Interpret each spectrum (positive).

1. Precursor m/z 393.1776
393.177:100[C18H25N4O6+ precursor] 378.153:75[C17H22N4O6+•] 243.088:48[C12H11N4O2+] 295.165:13[C15H23N2O4+] 360.144:12[C17H20N4O5+•] 376.151:9[C18H22N3O6+] 350.170:6 306.157:5 70.065:5[C4H8N+] 375.167:4[C18H23N4O5+] 244.096:4 259.119:4 161.108:4[C10H13N2+] 147.092:3[C9H11N2+] 336.097:3 107.876:3 201.909:3 87.866:2
Annotation: Likely Cc1cc2c(cc1C)N(CC(O)C(O)C(O)CO)c1[nH]c(=O)[nH]c(=O)c1N2C (C18H24N4O6, [M+H]+). Estimated probability 0.72. tR 5.5 min.
Chance of each structure for C18H24N4O6 [M+H]+: Cc1cc2c(cc1C)N(CC(O)C(O)C(O)CO)c1[nH]c(=O)[nH]c(=O)c1N2C, p=0.72 | something else, p=0.28

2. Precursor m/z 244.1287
70.066:100[C4H8N+] 147.077:63[C5H11N2O3+] 244.129:55[C10H18N3O4+ precursor] 130.050:20[C5H8NO3+] 227.103:8[C10H15N2O4+] 72.081:6[C4H10N+] 84.044:3
Annotation: [M+H]+ of C10H17N3O4; probably Pro-Gln, NC(=O)CCC(NC(=O)C1CCCN1)C(=O)O or a near isomer. Class: Carboxylic acids and derivatives. Estimated probability 0.84. tR 4.1 min.
Chance of each structure for C10H17N3O4 [M+H]+: Pro-Gln, NC(=O)CCC(NC(=O)C1CCCN1)C(=O)O, p=0.84 | something else, p=0.16

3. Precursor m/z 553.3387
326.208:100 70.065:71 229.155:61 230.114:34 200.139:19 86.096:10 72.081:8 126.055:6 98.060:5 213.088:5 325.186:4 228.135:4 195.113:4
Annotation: Small ions: 126.055 C6H8NO2+, 98.060 C5H8NO+, 86.096 C5H12N+, 72.081 C4H10N+, 70.065 C4H8N+. Candidate ion formulas, none certain: C31H45N4O5+ 0.20. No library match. tR 4.6 min.

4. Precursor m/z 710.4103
72.081:100[C4H10N+] 70.066:62[C4H8N+] 215.139:55[C10H19N2O3+] 86.097:46[C5H12N+] 272.160:19[C12H22N3O4+] 155.081:18[C7H11N2O2+] 209.092:18[C10H13N2O3+] 169.133:16[C9H17N2O+] 127.086:15[C6H11N2O+] 181.097:14[C9H13N2O2+] 280.165:11[C14H22N3O3+] 199.108:10[C9H15N2O3+] 185.165:8[C10H21N2O+] 197.129:7[C10H17N2O2+] 55.055:5[C4H7+] 308.162:5 385.247:4 84.045:4[C4H6NO+] 99.020:4[C3H3N2O2+] 227.101:4 386.792:4 230.234:4 77.010:3 70.027:3
Annotation: [M+H]+ of C33H55N7O10; probably CC(C)CC(NC(=O)C(NC(=O)C1CCCN1C(=O)C(N)CCC(=O)O)C(C)C)C(=O)NCC(=O)N1CCCC1C(=O)NC(C(=O)O)C(C)C or a near isomer. Estimated probability 0.74. tR 4.8 min.
Chance of each structure for C33H55N7O10 [M+H]+: CC(C)CC(NC(=O)C(NC(=O)C1CCCN1C(=O)C(N)CCC(=O)O)C(C)C)C(=O)NCC(=O)N1CCCC1C(=O)NC(C(=O)O)C(C)C, p=0.74 | something else, p=0.26

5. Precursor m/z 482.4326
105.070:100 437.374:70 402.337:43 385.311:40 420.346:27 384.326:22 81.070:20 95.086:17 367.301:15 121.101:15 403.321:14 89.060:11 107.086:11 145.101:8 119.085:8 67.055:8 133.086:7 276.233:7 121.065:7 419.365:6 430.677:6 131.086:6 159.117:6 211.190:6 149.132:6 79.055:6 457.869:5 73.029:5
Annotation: Precursor loses C2H7N to 437.374. Small ions: 149.132 C11H17+, 145.101 C11H13+, 133.086 C6H13O3+, 131.086 C10H11+, 121.101 C9H13+, 121.065 C8H9O+, 119.085 C9H11+, 107.086 C8H11+, 105.070 C8H9+, 95.086 C7H11+, 89.060 C4H9O2+, 81.070 C6H9+, 79.055 C6H7+, 67.055 C5H7+. No confident formula. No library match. tR 11.1 min.

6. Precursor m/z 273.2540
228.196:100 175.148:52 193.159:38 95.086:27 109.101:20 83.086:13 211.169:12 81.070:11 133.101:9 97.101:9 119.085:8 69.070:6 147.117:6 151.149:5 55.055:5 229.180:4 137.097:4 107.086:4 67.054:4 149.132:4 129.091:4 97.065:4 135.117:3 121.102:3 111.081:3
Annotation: Precursor loses C2H7N to 228.196. Small ions: 151.149 C11H19+, 109.101 C8H13+, 97.101 C7H13+, 95.086 C7H11+, 83.086 C6H11+, 81.070 C6H9+, 69.070 C5H9+. Candidate ion formulas, none certain: C15H33N2O2+ 0.31. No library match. tR 8.7 min.

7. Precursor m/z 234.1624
234.163:100[C12H25ClNO+ precursor] 163.148:31 83.086:24[C6H11+] 97.101:19[C7H13+] 198.185:19[C12H24NO+] 181.158:16 69.070:14[C5H9+] 81.070:14[C6H9+] 114.092:13[C6H12NO+] 107.086:11[C8H11+] 57.070:9[C4H9+] 55.055:9[C4H7+] 111.081:8[C7H11O+] 100.076:8[C5H10NO+] 121.101:7[C9H13+] 95.085:7[C7H11+] 125.096:6[C8H13O+] 86.060:5[C4H8NO+] 88.076:5[C4H10NO+] 93.070:4[C7H9+] 97.065:4[C6H9O+] 142.123:4[C8H16NO+] 109.102:4[C8H13+] 135.117:3 85.065:3[C5H9O+] 67.055:3[C5H7+] 71.086:3[C5H11+] 123.118:3[C9H15+]
Annotation: Tentative composition C12H25ClNO+. Estimated probability 0.79. tR 10.5 min.

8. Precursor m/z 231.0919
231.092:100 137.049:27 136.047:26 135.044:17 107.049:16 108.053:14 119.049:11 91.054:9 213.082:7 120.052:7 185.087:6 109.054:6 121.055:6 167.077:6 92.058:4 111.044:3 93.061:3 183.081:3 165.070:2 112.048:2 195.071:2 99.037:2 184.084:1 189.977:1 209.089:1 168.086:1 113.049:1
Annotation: Precursor loses H2O to 213.082, CH2O2 to 185.087, CH2O2 + H2O to 167.077. Small ions: 91.054 C7H7+. No confident formula. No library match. tR 6.7 min.

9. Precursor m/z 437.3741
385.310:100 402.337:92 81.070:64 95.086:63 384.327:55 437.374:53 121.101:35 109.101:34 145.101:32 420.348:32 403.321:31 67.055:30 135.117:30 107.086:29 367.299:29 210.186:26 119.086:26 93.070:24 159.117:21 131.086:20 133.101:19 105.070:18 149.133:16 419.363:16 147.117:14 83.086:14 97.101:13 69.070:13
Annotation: Precursor loses NH3 to 420.348, H2O to 419.363, H2O + NH3 to 402.337. Candidate ion formulas, none certain: C26H49N2O3+ 0.97. Top candidate: [M+H]+ of C26H48N2O3. Under C26H49N2O3+: assigned ions: 420.348 C26H46NO3+, 419.363 C26H47N2O2+, 402.337 C26H44NO2+, 384.327 C26H42NO+, 210.186 C13H24NO+, 159.117 C12H15+, 149.133 C11H17+, 147.117 C11H15+, 145.101 C11H13+, 135.117 C10H15+, 133.101 C10H13+, 131.086 C10H11+, 121.101 C9H13+, 119.086 C9H11+, 109.101 C8H13+, 107.086 C8H11+, 105.070 C8H9+, 97.101 C7H13+, 95.086 C7H11+, 93.070 C7H9+, 83.086 C6H11+, 81.070 C6H9+, 69.070 C5H9+, 67.055 C5H7+. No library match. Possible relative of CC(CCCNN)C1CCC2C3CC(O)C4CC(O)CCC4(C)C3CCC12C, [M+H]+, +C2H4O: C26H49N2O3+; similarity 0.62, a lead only. tR 11.1 min.

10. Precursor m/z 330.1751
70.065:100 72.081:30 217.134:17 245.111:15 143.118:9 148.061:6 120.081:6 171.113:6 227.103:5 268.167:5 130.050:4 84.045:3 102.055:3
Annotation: Small ions: 171.113 C8H15N2O2+, 148.061 C5H10NO4+, 143.118 C7H15N2O+, 120.081 C8H10N+, 72.081 C4H10N+, 70.065 C4H8N+. No confident formula. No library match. tR 4.4 min.

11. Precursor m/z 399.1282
399.128:100[C17H20N4NaO6+ precursor] 72.081:13[C4H10N+] 70.065:12[C4H8N+] 284.139:9[C16H18N3O2+] 233.912:6 193.898:6 339.107:5[C15H16N4NaO4+] 279.084:5[C12H16NaO6+] 116.071:5[C5H10NO2+] 86.097:4[C5H12N+] 396.790:4 221.049:4
Annotation: Likely Riboflavin, Cc1cc2nc3c(=O)[nH]c(=O)nc-3n(CC(O)C(O)C(O)CO)c2cc1C (C17H20N4O6, [M+Na]+). Class: Pteridines and derivatives. Another ion of the same compound would help confirm this. Estimated probability 0.76. tR 5.3 min.

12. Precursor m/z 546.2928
70.066:100[C4H8N+] 233.129:92[C13H17N2O2+] 261.124:60[C14H17N2O3+] 376.187:28[C19H26N3O5+] 116.071:23[C5H10NO2+] 143.118:14[C7H15N2O+] 136.076:14[C8H10NO+] 72.081:10[C4H10N+] 279.135:8[C14H19N2O4+] 171.113:7[C8H15N2O2+] 268.166:4 183.149:4 86.096:4 366.831:3
Annotation: [M+H]+ of C27H39N5O7; a weak lead is CC(N)C(=O)NC(C(=O)N1CCCC1C(=O)NC(Cc1ccc(O)cc1)C(=O)N1CCCC1C(=O)O)C(C)C or something close to it. Class: Polypeptides. Estimated probability 0.58. tR 4.0 min.
Chance of each structure for C27H39N5O7 [M+H]+: CC(N)C(=O)NC(C(=O)N1CCCC1C(=O)NC(Cc1ccc(O)cc1)C(=O)N1CCCC1C(=O)O)C(C)C, p=0.58 | something else, p=0.42

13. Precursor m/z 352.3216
335.295:100[C22H39O2+] 95.086:77[C7H11+] 81.070:74[C6H9+] 109.101:47[C8H13+] 67.055:38[C5H7+] 69.070:28[C5H9+] 123.117:28[C9H15+] 83.086:26[C6H11+] 317.285:25[C22H37O+] 352.321:22[C22H42NO2+ precursor] 57.071:22[C4H9+] 135.117:20[C10H15+] 97.101:19[C7H13+] 121.101:19[C9H13+] 85.101:13[C6H13+] 107.085:12[C8H11+] 149.132:11[C11H17+] 113.096:11[C7H13O+] 55.055:10[C4H7+] 93.070:10[C7H9+] 133.101:9[C10H13+] 97.064:9[C6H9O+] 79.054:8[C6H7+] 173.132:8[C13H17+] 299.274:8[C22H35+] 161.134:7 189.165:7[C14H21+] 91.054:7[C7H7+]
Annotation: A weak lead: FA 22:3, C22H38O2, [M+NH4]+. Estimated probability 0.50. tR 10.7 min.

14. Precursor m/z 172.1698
172.170:100[C10H22NO+ precursor] 88.076:17[C4H10NO+] 102.092:11[C5H12NO+] 139.018:8 121.008:7 57.070:6[C4H9+] 143.150:5 101.115:5 74.060:5[C3H8NO+] 100.112:3[C6H14N+] 149.003:2 148.978:2 71.086:2[C5H11+] 116.107:2[C6H14NO+] 167.012:2 72.081:1[C4H10N+] 82.017:1 82.046:1
Annotation: Tentatively Decanamide, CCCCCCCCCC(N)=O (C10H21NO, [M+H]+). Estimated probability 0.57. tR 9.4 min.
Chance of each structure for C10H21NO [M+H]+: Decanamide, CCCCCCCCCC(N)=O, p=0.57 | something else, p=0.43

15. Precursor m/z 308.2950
95.086:100[C7H11+] 81.070:86[C6H9+] 291.268:65[C20H35O+] 109.101:58[C8H13+] 69.070:51[C5H9+] 83.086:51[C6H11+] 273.258:45[C20H33+] 308.295:45[C20H38NO+ precursor] 97.101:43[C7H13+] 67.055:39[C5H7+] 133.101:29[C10H13+] 123.117:25[C9H15+] 135.117:24[C10H15+] 107.085:23[C8H11+] 55.055:22[C4H7+] 121.101:22[C9H13+] 93.070:20[C7H9+] 161.133:18[C12H17+] 149.133:15[C11H17+] 57.070:15[C4H9+] 71.086:15[C5H11+] 147.117:14[C11H15+] 119.085:13[C9H11+] 114.091:13[C6H12NO+] 111.117:12[C8H15+] 137.133:12[C10H17+] 128.107:11[C7H14NO+] 105.070:10[C8H9+]
Annotation: Likely formula C20H37NO ([M+H]+, ion C20H38NO+). Estimated probability 0.87. tR 11.3 min.

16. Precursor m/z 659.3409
245.113:100[C10H17N2O5+] 70.065:84[C4H8N+] 217.134:26[C13H17N2O+] 489.237:5 268.166:5[C13H22N3O3+] 120.081:4[C8H10N+] 72.081:4 143.118:3 171.113:3 169.097:3
Annotation: [M+H]+ of C32H46N6O9; probably CC(NC(=O)C(N)C(C)C)C(=O)N1CCCC1C(=O)NC(Cc1ccccc1)C(=O)N1CCCC1C(=O)NC(CCC(=O)O)C(=O)O or a near isomer. Class: Carboxylic acids and derivatives. Estimated probability 0.74. tR 4.5 min.
Chance of each structure for C32H46N6O9 [M+H]+: CC(NC(=O)C(N)C(C)C)C(=O)N1CCCC1C(=O)NC(Cc1ccccc1)C(=O)N1CCCC1C(=O)NC(CCC(=O)O)C(=O)O, p=0.74 | something else, p=0.26

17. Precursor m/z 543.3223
167.086:100[C13H11+] 272.165:40[C17H22NO2+] 88.076:23[C4H10NO+] 183.081:6[C13H11O+]
Annotation: Tentative composition C34H43N2O4+. Class: Benzene and substituted derivatives. Estimated probability 0.69. tR 6.2 min.
Chance of each structure for C17H21NO2 [2M+H]+: Diphenhydramine-N-oxide, C[N+](C)([O-])CCOC(c1ccccc1)c1ccccc1, p=0.30 | something else, p=0.70

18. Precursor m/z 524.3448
169.134:100[C9H17N2O+] 197.129:92[C10H17N2O2+] 70.066:76[C4H8N+] 312.192:29[C15H26N3O4+] 116.071:26[C5H10NO2+] 213.160:22[C11H21N2O2+] 185.165:22[C10H21N2O+] 72.081:16[C4H10N+] 310.213:16[C16H28N3O3+] 86.097:12[C5H12N+] 409.283:8 215.140:6[C10H19N2O3+] 381.286:5[C20H37N4O3+]
Annotation: [M+H]+ of C26H45N5O6; a weak lead is CC(C)CC(NC(=O)C(N)C(C)C)C(=O)N1CCCC1C(=O)NC(C(=O)N1CCCC1C(=O)O)C(C)C or something close to it. Class: Polypeptides. Estimated probability 0.61. tR 4.6 min.
Chance of each structure for C26H45N5O6 [M+H]+: CC(C)CC(NC(=O)C(N)C(C)C)C(=O)N1CCCC1C(=O)NC(C(=O)N1CCCC1C(=O)O)C(C)C, p=0.61 | CCC(C)C(NC(=O)C(N)C(C)C)C(=O)N1CCCC1C(=O)NC(C(=O)N1CCCC1C(=O)O)C(C)C (in silico), p=0.03 | something else, p=0.36

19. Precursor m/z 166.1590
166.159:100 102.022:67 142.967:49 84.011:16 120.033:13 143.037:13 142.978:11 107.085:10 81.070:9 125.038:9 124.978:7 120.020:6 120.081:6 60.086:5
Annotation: Ion formula C11H20N+; adduct and structure open. Possibly formed in the source. Some main peaks are unassigned, so the spectrum may be mixed. tR 7.3 min.

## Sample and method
MS platform: Q Exactive
Study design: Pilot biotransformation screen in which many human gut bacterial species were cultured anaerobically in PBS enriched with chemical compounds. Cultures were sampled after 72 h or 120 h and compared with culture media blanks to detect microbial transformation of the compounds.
Extract: methanol-water 1:1
Time: 72 h
Medium: PBS 1x enriched with chemical compounds
Run type: medium control
Method: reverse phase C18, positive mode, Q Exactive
Setting: anaerobic
Study: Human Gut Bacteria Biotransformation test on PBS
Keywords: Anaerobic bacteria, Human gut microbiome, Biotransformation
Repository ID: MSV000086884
